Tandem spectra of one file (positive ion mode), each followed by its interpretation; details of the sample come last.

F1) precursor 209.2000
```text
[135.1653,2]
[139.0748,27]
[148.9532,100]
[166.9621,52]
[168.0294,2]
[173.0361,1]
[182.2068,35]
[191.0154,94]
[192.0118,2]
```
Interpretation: The ion is C13H25N2+. This scan alone may not settle the call. Some main peaks are unassigned, so the spectrum may be mixed. RT 28.6 min.

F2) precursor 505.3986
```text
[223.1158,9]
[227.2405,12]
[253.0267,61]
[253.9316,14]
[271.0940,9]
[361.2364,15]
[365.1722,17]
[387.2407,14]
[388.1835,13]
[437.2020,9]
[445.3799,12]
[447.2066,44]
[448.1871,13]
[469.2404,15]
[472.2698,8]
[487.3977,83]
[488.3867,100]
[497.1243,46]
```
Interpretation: Tentative composition C30H53N2O4+. This scan alone may not settle the call. Some main peaks are unassigned, so the spectrum may be mixed. RT 28.6 min.

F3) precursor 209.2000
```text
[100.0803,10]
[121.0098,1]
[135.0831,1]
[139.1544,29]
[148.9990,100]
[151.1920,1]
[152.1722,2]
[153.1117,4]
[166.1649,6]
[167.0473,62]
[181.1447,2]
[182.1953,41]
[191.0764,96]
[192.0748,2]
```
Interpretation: The ion is C13H25N2+. This scan alone may not settle the call. Some main peaks are unassigned, so the spectrum may be mixed. RT 28.4 min.

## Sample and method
Instrument: LTQ Velos ETD
Sample: run type: blank; method: lipidomics LC-MS/MS positive mode
Project: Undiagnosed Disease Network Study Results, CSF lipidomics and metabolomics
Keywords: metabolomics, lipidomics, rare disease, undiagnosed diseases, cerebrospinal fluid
